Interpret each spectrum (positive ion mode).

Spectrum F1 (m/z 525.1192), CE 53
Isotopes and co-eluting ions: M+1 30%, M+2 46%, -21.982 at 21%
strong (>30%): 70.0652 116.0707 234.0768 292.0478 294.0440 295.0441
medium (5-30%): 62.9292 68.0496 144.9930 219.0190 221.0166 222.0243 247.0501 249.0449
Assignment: Low-mass fragments fit 116.0707 C5H10NO2+, 70.0652 C4H8N+, 68.0496 C4H6N+. RT = 12.3 min

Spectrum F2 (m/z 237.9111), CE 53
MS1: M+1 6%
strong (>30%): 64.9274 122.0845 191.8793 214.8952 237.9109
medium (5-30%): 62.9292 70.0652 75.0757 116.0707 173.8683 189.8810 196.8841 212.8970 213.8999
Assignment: Reads as inorganic or metal-containing ion. (p = 0.80). RT = 12.4 min

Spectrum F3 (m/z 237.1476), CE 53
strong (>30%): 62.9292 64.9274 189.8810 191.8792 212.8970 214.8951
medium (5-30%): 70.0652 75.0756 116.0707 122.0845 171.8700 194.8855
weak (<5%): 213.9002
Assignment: Low-mass fragments fit 70.0652 C4H8N+. The spectrum may be mixed. RT = 12.4 min

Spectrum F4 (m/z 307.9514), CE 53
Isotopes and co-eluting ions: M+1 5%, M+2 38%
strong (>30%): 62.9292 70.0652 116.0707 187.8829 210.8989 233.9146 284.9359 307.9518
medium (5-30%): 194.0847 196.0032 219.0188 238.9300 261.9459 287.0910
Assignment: Reads as inorganic or metal-containing ion. (p = 0.80). RT = 12.4 min

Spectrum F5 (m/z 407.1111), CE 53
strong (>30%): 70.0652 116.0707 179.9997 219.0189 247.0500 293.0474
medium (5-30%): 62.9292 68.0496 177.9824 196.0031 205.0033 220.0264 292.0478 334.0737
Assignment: Low-mass fragments fit 116.0707 C5H10NO2+, 70.0652 C4H8N+, 68.0496 C4H6N+. RT = 12.4 min

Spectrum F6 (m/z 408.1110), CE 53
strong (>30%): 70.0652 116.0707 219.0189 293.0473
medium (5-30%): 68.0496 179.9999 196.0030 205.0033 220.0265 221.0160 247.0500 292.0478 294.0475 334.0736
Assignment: Low-mass fragments fit 116.0707 C5H10NO2+, 70.0652 C4H8N+, 68.0496 C4H6N+. RT = 12.4 min

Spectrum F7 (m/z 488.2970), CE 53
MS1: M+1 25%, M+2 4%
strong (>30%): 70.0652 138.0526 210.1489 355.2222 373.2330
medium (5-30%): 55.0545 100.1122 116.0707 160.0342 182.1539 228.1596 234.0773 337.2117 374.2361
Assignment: Low-mass fragments fit 116.0707 C5H10NO2+, 100.1122 C6H14N+, 70.0652 C4H8N+, 55.0545 C4H7+. RT = 12.4 min

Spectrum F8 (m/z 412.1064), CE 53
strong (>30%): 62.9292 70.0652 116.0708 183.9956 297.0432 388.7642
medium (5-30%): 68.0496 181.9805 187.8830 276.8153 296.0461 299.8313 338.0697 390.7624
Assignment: Low-mass fragments fit 116.0708 C5H10NO2+, 70.0652 C4H8N+, 68.0496 C4H6N+. The spectrum may be mixed. RT = 12.4 min

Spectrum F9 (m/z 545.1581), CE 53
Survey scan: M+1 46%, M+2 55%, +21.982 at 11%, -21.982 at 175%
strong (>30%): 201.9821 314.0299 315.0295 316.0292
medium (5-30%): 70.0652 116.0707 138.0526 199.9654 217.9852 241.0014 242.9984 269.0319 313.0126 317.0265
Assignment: Low-mass fragments fit 116.0707 C5H10NO2+, 70.0652 C4H8N+. RT = 12.4 min

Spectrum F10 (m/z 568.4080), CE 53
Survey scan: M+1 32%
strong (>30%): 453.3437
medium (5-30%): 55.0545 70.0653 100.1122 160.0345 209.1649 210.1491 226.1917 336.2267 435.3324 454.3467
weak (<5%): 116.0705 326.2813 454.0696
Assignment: Low-mass fragments fit 100.1122 C6H14N+, 70.0653 C4H8N+, 55.0545 C4H7+. RT = 12.4 min

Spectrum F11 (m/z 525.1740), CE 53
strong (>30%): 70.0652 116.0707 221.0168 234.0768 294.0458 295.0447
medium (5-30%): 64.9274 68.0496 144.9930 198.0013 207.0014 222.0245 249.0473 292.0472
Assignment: Low-mass fragments fit 116.0707 C5H10NO2+, 70.0652 C4H8N+, 68.0496 C4H6N+. The spectrum may be mixed. RT = 12.4 min

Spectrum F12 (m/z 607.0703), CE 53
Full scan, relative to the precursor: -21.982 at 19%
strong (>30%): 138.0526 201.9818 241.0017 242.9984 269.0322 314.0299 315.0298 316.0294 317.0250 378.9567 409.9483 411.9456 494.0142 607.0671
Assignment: Unassigned. RT = 12.4 min

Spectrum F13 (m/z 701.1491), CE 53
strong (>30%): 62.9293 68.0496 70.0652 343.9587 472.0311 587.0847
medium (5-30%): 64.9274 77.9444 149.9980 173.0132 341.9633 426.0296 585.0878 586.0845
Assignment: Low-mass fragments fit 70.0652 C4H8N+, 68.0496 C4H6N+. The spectrum may be mixed. RT = 12.4 min

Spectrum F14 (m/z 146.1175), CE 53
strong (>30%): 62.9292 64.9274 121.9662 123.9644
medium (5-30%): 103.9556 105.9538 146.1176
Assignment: Composition C7H16NO2+; not identified further. Much of the strong signal is not assigned to this ion. The spectrum may be mixed. RT = 12.4 min

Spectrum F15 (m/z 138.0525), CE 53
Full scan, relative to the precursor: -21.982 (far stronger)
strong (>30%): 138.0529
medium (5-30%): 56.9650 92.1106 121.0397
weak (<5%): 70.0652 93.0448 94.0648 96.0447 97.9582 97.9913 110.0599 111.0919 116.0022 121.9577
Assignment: Composition C5H9NNaO2+; not identified further. This ion alone may not settle the call. RT = 12.4 min

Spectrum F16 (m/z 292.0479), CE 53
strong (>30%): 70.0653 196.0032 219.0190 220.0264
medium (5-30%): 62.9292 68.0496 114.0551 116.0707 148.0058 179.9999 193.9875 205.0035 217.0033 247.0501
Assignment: Low-mass fragments fit 116.0707 C5H10NO2+, 114.0551 C5H8NO2+, 70.0653 C4H8N+, 68.0496 C4H6N+. RT = 12.4 min

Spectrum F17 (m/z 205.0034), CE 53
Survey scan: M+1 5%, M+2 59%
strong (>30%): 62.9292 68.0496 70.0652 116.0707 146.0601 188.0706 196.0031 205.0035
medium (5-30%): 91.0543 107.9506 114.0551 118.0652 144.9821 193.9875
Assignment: Precursor loses C2H4O2 to 144.9821. RT = 12.4 min

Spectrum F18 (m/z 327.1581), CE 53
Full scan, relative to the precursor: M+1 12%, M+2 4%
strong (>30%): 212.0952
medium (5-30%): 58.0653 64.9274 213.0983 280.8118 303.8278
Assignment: Tentative formulas, best first: C14H24N4O3P+ (score 0.25, explains 62%). Low-mass fragments fit 58.0653 C3H8N+. RT = 12.5 min

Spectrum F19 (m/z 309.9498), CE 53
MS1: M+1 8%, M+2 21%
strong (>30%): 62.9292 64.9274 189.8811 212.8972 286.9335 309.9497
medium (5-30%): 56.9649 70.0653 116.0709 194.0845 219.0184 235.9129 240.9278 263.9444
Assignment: Reads as inorganic or metal-containing ion. (p = 0.80). RT = 12.5 min

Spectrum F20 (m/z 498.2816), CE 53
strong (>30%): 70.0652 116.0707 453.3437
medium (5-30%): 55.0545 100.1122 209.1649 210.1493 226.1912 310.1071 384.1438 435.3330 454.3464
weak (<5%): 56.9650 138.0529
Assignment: Low-mass fragments fit 116.0707 C5H10NO2+, 100.1122 C6H14N+, 70.0652 C4H8N+, 55.0545 C4H7+. The spectrum may be mixed. RT = 12.5 min

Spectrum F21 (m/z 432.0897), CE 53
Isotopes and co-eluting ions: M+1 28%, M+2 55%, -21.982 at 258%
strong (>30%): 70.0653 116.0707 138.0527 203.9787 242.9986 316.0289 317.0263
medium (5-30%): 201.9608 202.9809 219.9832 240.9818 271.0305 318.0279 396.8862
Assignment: Low-mass fragments fit 116.0707 C5H10NO2+, 70.0653 C4H8N+. RT = 12.5 min

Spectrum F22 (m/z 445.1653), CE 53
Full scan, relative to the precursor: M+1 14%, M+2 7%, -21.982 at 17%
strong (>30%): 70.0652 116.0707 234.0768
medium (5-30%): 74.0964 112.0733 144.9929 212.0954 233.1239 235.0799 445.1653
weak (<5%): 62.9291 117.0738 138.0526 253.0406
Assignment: Low-mass fragments fit 116.0707 C5H10NO2+, 74.0964 C4H12N+, 70.0652 C4H8N+. RT = 12.5 min

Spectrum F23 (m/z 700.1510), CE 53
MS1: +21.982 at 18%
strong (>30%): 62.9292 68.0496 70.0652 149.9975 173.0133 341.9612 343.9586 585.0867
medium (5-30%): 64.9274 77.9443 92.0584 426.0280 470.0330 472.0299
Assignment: Low-mass fragments fit 70.0652 C4H8N+, 68.0496 C4H6N+. RT = 12.5 min

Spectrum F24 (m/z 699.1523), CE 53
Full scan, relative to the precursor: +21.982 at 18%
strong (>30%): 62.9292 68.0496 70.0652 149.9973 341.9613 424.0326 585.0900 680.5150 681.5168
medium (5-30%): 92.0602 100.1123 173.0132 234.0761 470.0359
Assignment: Low-mass fragments fit 100.1123 C6H14N+, 70.0652 C4H8N+, 68.0496 C4H6N+. RT = 12.5 min

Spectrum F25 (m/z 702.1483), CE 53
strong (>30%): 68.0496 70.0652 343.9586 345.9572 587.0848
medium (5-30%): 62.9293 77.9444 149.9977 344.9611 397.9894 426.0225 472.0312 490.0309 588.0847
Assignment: Low-mass fragments fit 70.0652 C4H8N+, 68.0496 C4H6N+. The spectrum may be mixed. RT = 12.5 min

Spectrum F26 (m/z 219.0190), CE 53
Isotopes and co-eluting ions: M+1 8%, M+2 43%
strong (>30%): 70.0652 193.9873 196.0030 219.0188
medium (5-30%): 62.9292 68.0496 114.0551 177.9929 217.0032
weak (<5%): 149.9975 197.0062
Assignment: Low-mass fragments fit 68.0496 C4H6N+. RT = 12.5 min

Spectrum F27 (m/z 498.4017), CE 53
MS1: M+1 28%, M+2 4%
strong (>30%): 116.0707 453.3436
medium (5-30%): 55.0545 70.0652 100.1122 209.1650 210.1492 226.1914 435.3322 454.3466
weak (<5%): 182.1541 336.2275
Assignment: Precursor loses C2H7N to 453.3436. Low-mass fragments fit 116.0707 C5H10NO2+, 100.1122 C6H14N+, 70.0652 C4H8N+, 55.0545 C4H7+. RT = 12.5 min

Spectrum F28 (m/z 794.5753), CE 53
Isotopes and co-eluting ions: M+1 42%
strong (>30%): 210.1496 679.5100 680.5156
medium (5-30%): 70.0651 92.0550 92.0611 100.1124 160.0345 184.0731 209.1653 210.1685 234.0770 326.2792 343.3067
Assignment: Low-mass fragments fit 100.1124 C6H14N+, 70.0651 C4H8N+. RT = 12.5 min

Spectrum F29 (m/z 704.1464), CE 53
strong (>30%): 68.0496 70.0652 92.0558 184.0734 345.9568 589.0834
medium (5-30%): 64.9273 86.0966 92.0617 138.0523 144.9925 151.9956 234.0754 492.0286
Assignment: Low-mass fragments fit 86.0966 C5H12N+, 70.0652 C4H8N+, 68.0496 C4H6N+. The spectrum may be mixed. RT = 12.5 min

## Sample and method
Acquired on: Thermo Q Exactive Orbitrap
Study design: Ovarian cancer cell lines OVCAR-5 and CaOV3 and their carboplatin-resistant derivatives were compared by untargeted metabolomics to find features of chemoresistance. Media-only controls, extraction blanks and pooled QCs were also run.
Run details: run type: pooled QC; method: MS/MS positive mode; material: Cultured cells; chromatography: HILIC; SeQuant ZIC-pHILIC (150 x 4.2 mm, 5 um)
Data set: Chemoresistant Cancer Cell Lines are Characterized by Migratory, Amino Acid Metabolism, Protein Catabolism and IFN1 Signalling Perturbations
